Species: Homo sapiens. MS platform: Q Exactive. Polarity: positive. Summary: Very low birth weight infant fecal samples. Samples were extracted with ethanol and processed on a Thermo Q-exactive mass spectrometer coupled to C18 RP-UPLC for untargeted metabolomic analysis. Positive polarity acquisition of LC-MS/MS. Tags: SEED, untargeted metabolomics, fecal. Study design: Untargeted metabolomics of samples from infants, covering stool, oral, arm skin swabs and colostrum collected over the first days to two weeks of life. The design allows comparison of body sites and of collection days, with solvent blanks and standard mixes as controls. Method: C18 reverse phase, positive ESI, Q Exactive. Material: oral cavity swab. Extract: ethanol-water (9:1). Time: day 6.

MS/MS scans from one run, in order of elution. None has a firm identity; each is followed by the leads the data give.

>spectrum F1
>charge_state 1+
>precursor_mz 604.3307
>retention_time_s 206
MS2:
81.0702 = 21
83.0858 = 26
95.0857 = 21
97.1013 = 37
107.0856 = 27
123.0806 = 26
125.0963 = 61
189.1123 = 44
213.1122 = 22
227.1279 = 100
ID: Ion C29H50NO12+, likely [M+NH4]+ of C29H46O12; structure open. This scan alone may not settle the call. (p = 0.83)

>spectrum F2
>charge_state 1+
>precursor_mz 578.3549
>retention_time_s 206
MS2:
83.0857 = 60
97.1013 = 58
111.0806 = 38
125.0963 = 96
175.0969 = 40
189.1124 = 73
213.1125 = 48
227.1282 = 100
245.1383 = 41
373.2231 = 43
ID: Tentative composition C28H52NO11+.

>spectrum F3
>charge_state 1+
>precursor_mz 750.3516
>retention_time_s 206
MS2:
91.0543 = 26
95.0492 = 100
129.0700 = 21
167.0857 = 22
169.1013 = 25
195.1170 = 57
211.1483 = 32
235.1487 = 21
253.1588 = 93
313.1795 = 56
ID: Ion C34H56NO17+, likely [M+NH4]+ of C34H52O17; structure open. (p = 0.75)

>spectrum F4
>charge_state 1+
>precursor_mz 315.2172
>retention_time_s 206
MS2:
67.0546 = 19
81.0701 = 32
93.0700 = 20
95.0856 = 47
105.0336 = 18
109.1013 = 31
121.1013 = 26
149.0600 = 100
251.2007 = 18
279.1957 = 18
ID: Ion C17H31O5+, likely [M+H]+ of C17H30O5; structure open. (p = 0.82)

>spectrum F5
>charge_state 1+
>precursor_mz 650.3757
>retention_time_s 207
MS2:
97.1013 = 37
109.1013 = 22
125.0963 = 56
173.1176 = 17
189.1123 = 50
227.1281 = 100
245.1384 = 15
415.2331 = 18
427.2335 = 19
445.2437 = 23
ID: Tentative composition C31H56NO13+.

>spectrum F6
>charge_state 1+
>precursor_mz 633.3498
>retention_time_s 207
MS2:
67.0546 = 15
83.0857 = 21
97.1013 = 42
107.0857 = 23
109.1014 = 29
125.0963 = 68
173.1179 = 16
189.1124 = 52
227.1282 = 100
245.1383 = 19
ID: Formula candidates: C31H53O13+ (100% of fragment height). By mass alone: 173.1179 C9H17O3+, 109.1014 C8H13+, 107.0857 C8H11+, 97.1013 C7H13+, 83.0857 C6H11+, 67.0546 C5H7+.

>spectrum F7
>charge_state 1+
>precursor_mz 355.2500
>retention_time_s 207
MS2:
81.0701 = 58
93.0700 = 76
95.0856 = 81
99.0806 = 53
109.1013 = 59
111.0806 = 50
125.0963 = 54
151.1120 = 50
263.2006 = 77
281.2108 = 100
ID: Tentative composition C20H35O5+. (p = 0.79)

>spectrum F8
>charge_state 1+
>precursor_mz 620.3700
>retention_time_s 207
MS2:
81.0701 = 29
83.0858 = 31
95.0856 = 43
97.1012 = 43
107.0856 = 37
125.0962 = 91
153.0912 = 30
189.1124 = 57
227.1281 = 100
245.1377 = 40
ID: Formula candidates: C34H55NO7P+ (100% of fragment height). By mass alone: 107.0856 C8H11+, 97.1012 C7H13+, 95.0856 C7H11+, 83.0858 C6H11+, 81.0701 C6H9+.

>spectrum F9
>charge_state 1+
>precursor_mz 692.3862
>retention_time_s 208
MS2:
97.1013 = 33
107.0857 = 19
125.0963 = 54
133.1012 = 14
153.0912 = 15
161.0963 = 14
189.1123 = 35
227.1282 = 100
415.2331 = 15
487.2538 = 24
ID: Formula candidates: C33H58NO14+ (96% of fragment height). By mass alone: 133.1012 C10H13+, 107.0857 C8H11+, 97.1013 C7H13+.

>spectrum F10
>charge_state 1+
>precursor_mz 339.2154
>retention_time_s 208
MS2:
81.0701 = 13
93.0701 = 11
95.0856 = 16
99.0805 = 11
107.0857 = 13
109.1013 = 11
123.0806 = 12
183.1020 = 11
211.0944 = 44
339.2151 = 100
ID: Ion C19H31O5+, likely [M+H]+ of C19H30O5; structure open. This scan alone may not settle the call. (p = 0.75).
Ranked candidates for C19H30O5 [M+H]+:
- idebenone, COC1=C(OC)C(=O)C(CCCCCCCCCCO)=C(C)C1=O, p=19%
- none of these, p=81%

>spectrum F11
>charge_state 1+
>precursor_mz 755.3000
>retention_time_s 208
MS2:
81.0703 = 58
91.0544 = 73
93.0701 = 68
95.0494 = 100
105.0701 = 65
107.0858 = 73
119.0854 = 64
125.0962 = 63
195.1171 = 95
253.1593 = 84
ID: Formula candidates: C32H51O20+ (100% of fragment height). By mass alone: 119.0854 C9H11+, 107.0858 C8H11+, 105.0701 C8H9+, 93.0701 C7H9+, 91.0544 C7H7+, 81.0703 C6H9+. Often a marker: 91.0544 (benzyl or tropylium); isomers are possible.

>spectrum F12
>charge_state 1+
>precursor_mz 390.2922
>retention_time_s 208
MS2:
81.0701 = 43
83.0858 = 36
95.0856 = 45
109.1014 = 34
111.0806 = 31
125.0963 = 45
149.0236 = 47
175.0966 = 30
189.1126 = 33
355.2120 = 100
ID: By mass alone: 109.1014 C8H13+, 95.0856 C7H11+, 83.0858 C6H11+, 81.0701 C6H9+.

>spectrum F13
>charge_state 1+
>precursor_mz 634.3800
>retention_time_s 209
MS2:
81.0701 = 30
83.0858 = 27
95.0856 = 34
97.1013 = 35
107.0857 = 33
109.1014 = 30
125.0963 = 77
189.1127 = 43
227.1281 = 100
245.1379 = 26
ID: Tentative composition C31H56NO12+.

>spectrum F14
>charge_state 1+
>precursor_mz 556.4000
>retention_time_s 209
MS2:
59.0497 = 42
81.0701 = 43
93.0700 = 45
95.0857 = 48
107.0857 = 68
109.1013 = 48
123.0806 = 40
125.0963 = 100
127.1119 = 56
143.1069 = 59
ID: Formula candidates: C34H54NO5+ (100% of fragment height). By mass alone: 109.1013 C8H13+, 107.0857 C8H11+, 95.0857 C7H11+, 93.0700 C7H9+, 81.0701 C6H9+, 59.0497 C3H7O+.

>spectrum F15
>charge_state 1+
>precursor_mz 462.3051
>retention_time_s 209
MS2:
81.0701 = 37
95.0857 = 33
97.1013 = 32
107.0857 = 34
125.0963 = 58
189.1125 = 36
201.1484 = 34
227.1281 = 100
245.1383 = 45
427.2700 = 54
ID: Ion C23H44NO8+, likely [M+NH4]+ of C23H40O8; structure open. (p = 0.76)

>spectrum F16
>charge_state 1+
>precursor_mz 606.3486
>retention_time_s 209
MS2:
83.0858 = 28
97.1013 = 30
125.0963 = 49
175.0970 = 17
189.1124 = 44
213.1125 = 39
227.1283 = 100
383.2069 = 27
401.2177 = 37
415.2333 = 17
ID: Tentative composition C29H52NO12+.

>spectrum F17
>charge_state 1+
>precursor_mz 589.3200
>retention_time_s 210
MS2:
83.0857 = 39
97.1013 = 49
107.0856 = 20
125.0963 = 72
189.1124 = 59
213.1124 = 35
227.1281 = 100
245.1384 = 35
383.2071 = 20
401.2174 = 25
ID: Tentative composition C29H49O12+.

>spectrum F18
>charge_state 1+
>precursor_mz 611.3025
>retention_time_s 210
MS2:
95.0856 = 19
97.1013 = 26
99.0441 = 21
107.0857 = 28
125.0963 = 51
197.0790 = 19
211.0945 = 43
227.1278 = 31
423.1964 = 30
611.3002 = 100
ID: Tentative composition C29H48NaO12+.

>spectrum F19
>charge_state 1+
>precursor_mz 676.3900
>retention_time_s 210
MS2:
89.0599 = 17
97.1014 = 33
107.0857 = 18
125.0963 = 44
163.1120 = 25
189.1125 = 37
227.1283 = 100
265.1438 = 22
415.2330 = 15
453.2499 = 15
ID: Formula candidates: C33H58NO13+ (96% of fragment height). By mass alone: 107.0857 C8H11+, 97.1014 C7H13+, 89.0599 C4H9O2+. Often a marker: 89.0599 (polyethylene glycol unit); isomers are possible.

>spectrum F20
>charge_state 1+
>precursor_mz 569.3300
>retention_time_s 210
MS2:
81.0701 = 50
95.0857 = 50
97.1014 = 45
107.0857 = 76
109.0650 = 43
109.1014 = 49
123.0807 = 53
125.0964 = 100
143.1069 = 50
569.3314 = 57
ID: Ion C28H50NaO10+, likely [M+Na]+ of C28H50O10; structure open. Another ion of the same compound would help confirm this. (p = 0.74)

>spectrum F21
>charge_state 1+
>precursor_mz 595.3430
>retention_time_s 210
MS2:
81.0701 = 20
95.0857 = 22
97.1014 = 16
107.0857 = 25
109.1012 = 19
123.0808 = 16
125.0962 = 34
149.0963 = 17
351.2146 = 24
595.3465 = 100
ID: Tentative composition C32H51O10+. This scan alone may not settle the call. (p = 0.60)

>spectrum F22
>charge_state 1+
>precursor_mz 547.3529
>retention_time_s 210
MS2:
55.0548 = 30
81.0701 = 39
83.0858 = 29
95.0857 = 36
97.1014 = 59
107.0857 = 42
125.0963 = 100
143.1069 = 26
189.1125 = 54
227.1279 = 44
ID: By mass alone: 107.0857 C8H11+, 97.1014 C7H13+, 95.0857 C7H11+, 83.0858 C6H11+, 81.0701 C6H9+, 55.0548 C4H7+.

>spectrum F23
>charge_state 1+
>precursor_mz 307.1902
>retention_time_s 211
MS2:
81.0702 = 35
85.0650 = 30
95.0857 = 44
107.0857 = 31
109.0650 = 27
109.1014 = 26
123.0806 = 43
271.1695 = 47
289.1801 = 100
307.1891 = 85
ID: Composition C18H27O4+; not identified further. This scan alone may not settle the call. (p = 0.96)

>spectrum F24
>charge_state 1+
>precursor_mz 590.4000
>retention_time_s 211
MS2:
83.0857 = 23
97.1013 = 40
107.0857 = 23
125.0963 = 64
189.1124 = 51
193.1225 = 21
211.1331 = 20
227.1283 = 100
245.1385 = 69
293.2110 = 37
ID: Formula candidates: C29H56N3O9+ (100% of fragment height). By mass alone: 107.0857 C8H11+, 97.1013 C7H13+, 83.0857 C6H11+.

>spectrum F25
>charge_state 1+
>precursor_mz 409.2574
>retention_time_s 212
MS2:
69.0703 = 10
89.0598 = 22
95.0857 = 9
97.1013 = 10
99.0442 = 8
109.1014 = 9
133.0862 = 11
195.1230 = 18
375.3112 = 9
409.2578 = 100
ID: Ion C21H38NaO6+, likely [M+Na]+ of C21H38O6; structure open. Another ion of the same compound would help confirm this. (p = 0.74)

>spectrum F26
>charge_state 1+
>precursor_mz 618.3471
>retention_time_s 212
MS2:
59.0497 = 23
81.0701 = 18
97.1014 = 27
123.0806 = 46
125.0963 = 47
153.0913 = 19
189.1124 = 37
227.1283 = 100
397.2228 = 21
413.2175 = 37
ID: Formula candidates: C30H52NO12+ (96% of fragment height). By mass alone: 97.1014 C7H13+, 81.0701 C6H9+, 59.0497 C3H7O+.

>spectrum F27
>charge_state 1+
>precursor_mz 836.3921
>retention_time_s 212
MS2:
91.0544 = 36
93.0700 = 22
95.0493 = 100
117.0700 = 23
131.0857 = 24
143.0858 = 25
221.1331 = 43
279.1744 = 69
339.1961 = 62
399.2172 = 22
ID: By mass alone: 143.0858 C11H11+, 131.0857 C10H11+, 117.0700 C9H9+, 93.0700 C7H9+, 91.0544 C7H7+. Often a marker: 91.0544 (benzyl or tropylium); isomers are possible.

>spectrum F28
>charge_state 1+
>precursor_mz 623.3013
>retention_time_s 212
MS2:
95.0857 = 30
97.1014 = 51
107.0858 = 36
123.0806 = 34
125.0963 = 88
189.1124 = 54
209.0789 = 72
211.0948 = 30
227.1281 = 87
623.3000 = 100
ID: Formula candidates: C30H48NaO12+ (100% of fragment height). By mass alone: 107.0858 C8H11+, 97.1014 C7H13+, 95.0857 C7H11+.

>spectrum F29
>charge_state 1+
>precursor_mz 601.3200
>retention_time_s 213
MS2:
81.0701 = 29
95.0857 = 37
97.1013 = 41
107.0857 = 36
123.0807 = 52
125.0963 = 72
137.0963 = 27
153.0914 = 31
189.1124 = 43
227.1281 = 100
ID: Ion C30H49O12+, likely [M+H]+ of C30H48O12; structure open. This scan alone may not settle the call. (p = 0.86)

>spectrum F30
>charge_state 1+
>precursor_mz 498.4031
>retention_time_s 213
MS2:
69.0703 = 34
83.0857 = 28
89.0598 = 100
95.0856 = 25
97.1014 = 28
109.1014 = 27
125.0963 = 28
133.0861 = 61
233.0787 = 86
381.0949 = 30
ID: Tentative composition C25H56NO8+. This scan alone may not settle the call. (p = 0.69)
